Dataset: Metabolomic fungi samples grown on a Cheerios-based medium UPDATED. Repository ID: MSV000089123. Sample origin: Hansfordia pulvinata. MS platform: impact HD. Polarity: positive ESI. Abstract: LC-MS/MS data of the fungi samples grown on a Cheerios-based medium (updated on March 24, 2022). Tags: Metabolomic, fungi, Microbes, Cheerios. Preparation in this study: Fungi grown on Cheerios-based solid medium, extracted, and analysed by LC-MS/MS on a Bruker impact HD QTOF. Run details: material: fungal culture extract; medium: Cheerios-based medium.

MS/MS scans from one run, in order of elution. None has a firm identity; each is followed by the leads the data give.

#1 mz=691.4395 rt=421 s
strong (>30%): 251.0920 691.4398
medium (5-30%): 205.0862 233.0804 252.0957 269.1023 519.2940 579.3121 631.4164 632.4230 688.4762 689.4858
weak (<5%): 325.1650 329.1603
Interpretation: C37H64NaO10+; most likely C37H64O10 as [M+Na]+. No structure assigned.
Assigned peaks: 205.0862 C12H13O3+; 251.0920 C13H15O5+; 269.1023 C13H17O6+; 325.1650 C17H25O6+; 329.1603 C16H25O7+; 519.2940 C27H44NaO8+; 579.3121 C29H48NaO10+; 631.4164 C35H60NaO8+; 632.4230 C35H61NaO8+•; 691.4398 C37H64NaO10+ (precursor)

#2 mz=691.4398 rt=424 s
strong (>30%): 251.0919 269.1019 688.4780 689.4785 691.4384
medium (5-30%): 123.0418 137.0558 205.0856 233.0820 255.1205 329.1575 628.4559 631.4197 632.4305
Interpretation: C37H64NaO10+; most likely C37H64O10 as [M+Na]+. No structure assigned.
Assigned peaks: 205.0856 C12H13O3+; 233.0820 C13H13O4+; 251.0919 C13H15O5+; 255.1205 C11H20NaO5+; 631.4197 C35H60NaO8+; 691.4384 C37H64NaO10+ (precursor)

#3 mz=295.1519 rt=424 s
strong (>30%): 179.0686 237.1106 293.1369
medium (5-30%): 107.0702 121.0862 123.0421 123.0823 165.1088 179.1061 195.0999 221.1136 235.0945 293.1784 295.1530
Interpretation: Ion formula probably C14H24NaO5+. This scan alone may not settle the call.
Assigned peaks: 107.0702 C4H11O3+; 121.0862 C5H13O3+; 179.0686 C8H12NaO3+; 179.1061 C11H15O2+; 221.1136 C11H18NaO3+; 235.0945 C11H16NaO4+; 295.1530 C14H24NaO5+ (precursor)
Structure candidates for C14H24O5 [M+Na]+, most likely first: 1,2-bis[(4S)-2,2-dimethyl-1,3-dioxolan-4-yl]but-3-en-2-ol, C=CC(O)(CC1COC(C)(C)O1)C1COC(C)(C)O1, p=0.12; something else, p=0.88

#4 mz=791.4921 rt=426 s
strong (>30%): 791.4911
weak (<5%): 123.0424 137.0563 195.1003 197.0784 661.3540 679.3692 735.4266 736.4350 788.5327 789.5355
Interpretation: Ion formula probably C42H72NaO12+. This scan alone may not settle the call.
Assigned peaks: 197.0784 C8H14NaO4+; 661.3540 C34H54NaO11+; 679.3692 C34H56NaO12+; 735.4266 C38H64NaO12+; 736.4350 C38H65NaO12+•; 791.4911 C42H72NaO12+ (precursor)

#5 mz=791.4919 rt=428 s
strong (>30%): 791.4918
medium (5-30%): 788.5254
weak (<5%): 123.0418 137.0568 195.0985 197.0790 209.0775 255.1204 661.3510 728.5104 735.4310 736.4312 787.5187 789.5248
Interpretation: Ion formula probably C42H72NaO12+. This scan alone may not settle the call.
Assigned peaks: 197.0790 C8H14NaO4+; 255.1204 C11H20NaO5+; 735.4310 C38H64NaO12+; 791.4918 C42H72NaO12+ (precursor)

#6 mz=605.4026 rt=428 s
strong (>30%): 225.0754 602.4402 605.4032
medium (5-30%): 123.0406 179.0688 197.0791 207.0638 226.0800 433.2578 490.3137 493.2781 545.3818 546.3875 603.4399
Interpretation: Ion formula probably C33H58NaO8+.
Assigned peaks: 179.0688 C8H12NaO3+; 197.0791 C8H14NaO4+; 207.0638 C9H12NaO4+; 225.0754 C11H13O5+; 433.2578 C23H38NaO6+; 493.2781 C25H42NaO8+; 545.3818 C31H54NaO6+; 605.4032 C33H58NaO8+ (precursor)

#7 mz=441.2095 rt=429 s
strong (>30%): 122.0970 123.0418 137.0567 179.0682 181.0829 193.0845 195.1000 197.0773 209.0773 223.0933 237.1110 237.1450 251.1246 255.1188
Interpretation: C20H34NaO9+; most likely C20H34O9 as [M+Na]+. No structure assigned. This scan alone may not settle the call.
Assigned peaks: 179.0682 C8H12NaO3+; 193.0845 C9H14NaO3+; 197.0773 C8H14NaO4+; 223.0933 C10H16NaO4+; 237.1450 C12H22NaO3+; 251.1246 C12H20NaO4+; 255.1188 C11H20NaO5+

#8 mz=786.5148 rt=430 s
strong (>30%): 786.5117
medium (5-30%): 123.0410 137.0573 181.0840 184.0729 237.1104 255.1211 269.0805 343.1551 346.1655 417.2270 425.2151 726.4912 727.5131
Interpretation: Losses from the precursor: C2H4O2 to 726.4912.
